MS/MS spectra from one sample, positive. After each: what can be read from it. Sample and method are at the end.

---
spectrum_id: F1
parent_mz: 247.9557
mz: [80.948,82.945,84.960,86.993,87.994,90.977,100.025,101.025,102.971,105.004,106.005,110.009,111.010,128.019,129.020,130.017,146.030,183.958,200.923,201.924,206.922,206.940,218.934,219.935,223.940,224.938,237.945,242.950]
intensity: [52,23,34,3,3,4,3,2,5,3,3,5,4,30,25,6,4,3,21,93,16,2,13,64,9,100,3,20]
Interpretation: Reads as inorganic or metal-containing ion. Estimated probability 0.80. tR 0.6 min.

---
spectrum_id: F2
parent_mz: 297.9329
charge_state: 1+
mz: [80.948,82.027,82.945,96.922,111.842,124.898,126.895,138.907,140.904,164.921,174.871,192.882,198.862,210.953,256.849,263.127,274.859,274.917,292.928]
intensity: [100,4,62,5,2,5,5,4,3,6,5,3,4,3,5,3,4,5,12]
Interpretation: Reads as inorganic or metal-containing ion. Estimated probability 0.80. tR 0.6 min.

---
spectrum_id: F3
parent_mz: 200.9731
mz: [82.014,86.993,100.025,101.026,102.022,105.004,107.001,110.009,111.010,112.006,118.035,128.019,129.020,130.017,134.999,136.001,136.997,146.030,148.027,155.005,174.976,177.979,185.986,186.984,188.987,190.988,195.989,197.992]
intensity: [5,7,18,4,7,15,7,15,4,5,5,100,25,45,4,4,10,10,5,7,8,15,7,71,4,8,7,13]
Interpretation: Likely calcium adduct ion: CaC8H3NO3+. This scan alone may not settle the call. Estimated probability 0.91. tR 0.6 min.

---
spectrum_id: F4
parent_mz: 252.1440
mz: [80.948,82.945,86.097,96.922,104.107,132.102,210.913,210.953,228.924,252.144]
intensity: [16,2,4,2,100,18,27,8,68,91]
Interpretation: Small ions: 132.102 C6H14NO2+, 104.107 C5H14NO+. tR 0.6 min.

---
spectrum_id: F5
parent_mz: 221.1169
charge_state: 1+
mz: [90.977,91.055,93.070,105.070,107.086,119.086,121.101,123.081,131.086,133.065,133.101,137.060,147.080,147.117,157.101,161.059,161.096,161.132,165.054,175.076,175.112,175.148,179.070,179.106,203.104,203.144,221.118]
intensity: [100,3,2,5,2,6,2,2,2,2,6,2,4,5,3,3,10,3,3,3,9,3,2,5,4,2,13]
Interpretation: Ion formula C13H17O3+; adduct and structure open. Some main peaks are unassigned, so the spectrum may be mixed. tR 0.5 min.

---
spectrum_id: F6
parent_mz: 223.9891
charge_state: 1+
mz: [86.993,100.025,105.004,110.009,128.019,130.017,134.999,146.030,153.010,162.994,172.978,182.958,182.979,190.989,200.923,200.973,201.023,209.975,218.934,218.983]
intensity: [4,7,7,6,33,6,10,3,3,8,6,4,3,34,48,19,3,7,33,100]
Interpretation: Reads as inorganic or metal-containing ion. This scan alone may not settle the call. Estimated probability 0.78. tR 0.6 min.

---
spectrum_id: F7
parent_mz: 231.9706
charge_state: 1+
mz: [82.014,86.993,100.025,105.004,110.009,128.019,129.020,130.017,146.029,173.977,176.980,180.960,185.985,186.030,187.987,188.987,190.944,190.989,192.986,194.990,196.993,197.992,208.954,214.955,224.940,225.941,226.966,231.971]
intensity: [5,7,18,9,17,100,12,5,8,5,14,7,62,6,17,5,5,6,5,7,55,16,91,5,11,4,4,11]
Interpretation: Reads as inorganic or metal-containing ion. This scan alone may not settle the call. Estimated probability 0.78. tR 0.5 min.

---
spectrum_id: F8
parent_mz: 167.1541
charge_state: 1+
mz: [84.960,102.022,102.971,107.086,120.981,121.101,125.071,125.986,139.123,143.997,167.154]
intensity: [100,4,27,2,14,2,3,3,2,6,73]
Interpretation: Reads as inorganic or metal-containing ion. This scan alone may not settle the call. Estimated probability 0.78. tR 0.5 min.

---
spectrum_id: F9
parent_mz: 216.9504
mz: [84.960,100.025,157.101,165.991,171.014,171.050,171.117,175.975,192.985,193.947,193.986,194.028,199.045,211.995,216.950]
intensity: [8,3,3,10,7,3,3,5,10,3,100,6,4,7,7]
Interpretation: Reads as inorganic or metal-containing ion. Estimated probability 0.80. tR 0.5 min.

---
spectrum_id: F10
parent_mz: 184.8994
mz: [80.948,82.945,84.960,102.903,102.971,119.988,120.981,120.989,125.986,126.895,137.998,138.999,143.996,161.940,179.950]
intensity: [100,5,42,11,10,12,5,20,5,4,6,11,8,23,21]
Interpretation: Reads as inorganic or metal-containing ion. Estimated probability 0.80. tR 0.6 min.

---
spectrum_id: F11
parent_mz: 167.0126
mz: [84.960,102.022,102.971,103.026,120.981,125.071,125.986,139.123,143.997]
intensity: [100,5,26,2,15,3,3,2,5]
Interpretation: Reads as inorganic or metal-containing ion. Estimated probability 0.80. tR 0.5 min.

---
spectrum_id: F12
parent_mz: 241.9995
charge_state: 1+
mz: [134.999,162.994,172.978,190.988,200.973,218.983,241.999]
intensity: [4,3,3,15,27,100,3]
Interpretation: Reads as inorganic or metal-containing ion. Estimated probability 0.80. tR 0.5 min.

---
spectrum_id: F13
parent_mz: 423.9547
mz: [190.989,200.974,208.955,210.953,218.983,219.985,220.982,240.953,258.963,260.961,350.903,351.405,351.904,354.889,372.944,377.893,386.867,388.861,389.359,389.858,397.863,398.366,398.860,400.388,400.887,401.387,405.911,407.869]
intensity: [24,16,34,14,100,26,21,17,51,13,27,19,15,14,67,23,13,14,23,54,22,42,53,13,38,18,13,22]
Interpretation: Reads as inorganic or metal-containing ion. Estimated probability 0.80. tR 0.5 min.

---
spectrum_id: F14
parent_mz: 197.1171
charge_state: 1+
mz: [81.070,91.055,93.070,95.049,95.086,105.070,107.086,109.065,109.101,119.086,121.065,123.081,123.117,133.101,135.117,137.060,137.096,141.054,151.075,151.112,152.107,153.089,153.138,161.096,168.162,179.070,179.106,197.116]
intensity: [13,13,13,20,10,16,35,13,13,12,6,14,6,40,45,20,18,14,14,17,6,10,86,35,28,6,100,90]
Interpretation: [M+H]+ of C11H16O3; probably Loliolide, CC1(C)CC(O)CC2(C)OC(=O)C=C12 or a near isomer. Estimated probability 0.77. tR 0.5 min.
Ranked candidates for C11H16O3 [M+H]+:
Loliolide, CC1(C)CC(O)CC2(C)OC(=O)C=C12, p=0.40
none of these, p=0.60
Fragment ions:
197.116 precursor
179.106 C11H15O2+ loss of H2O
161.096 C11H13O+ loss of 2 H2O
151.112 C10H15O+ loss of CH2O2
151.075 C9H11O2+ loss of C2H6O
141.054 C7H9O3+ loss of C4H8
137.096 C9H13O+ loss of C2H4O2
137.060 C8H9O2+ loss of C3H8O
135.117 C10H15+ loss of CH2O3
133.101 C10H13+ loss of CH2O2 + H2O
123.117 C9H15+ loss of C2H2O3
123.081 C8H11O+ loss of C3H6O2
121.065 C8H9O+ loss of C3H8O2
119.086 C9H11+ loss of C2H6O3
109.101 C8H13+ loss of C3H4O3
109.065 C7H9O+ loss of C4H8O2
107.086 C8H11+ loss of C3H6O3
105.070 C8H9+ loss of C3H8O3
95.086 C7H11+ loss of C4H6O3
95.049 C6H7O+ loss of C5H10O2
93.070 C7H9+ loss of C4H8O3
91.055 C7H7+ loss of C4H10O3
81.070 C6H9+ loss of C5H8O3

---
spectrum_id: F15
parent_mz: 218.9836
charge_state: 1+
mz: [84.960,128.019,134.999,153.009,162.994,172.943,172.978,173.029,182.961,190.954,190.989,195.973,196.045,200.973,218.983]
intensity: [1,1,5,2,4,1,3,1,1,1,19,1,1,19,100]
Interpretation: Reads as inorganic or metal-containing ion. This scan alone may not settle the call. Estimated probability 0.78. tR 0.5 min.

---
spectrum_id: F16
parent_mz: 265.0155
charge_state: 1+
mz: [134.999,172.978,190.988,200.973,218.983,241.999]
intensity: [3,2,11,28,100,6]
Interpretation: Reads as metal adduct ion. Estimated probability 0.66. tR 0.5 min.

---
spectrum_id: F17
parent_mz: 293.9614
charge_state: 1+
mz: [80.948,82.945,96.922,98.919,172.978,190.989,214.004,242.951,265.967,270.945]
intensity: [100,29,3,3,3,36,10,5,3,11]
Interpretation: Reads as inorganic or metal-containing ion. Estimated probability 0.80. tR 0.6 min.

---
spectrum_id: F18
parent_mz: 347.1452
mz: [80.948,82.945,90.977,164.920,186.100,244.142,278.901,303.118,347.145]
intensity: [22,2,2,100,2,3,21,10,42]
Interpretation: Tentative composition C14H23N2O8+. This scan alone may not settle the call. Some main peaks are unassigned, so the spectrum may be mixed. tR 0.7 min.

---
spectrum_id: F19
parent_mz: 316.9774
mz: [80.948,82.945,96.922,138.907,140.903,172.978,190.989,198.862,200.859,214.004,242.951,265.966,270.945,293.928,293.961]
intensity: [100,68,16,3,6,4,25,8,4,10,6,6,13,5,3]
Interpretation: Reads as inorganic or metal-containing ion. Estimated probability 0.80. tR 0.6 min.

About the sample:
Source given for the study: environmental samples
Acquired on: Q Exactive
Preparation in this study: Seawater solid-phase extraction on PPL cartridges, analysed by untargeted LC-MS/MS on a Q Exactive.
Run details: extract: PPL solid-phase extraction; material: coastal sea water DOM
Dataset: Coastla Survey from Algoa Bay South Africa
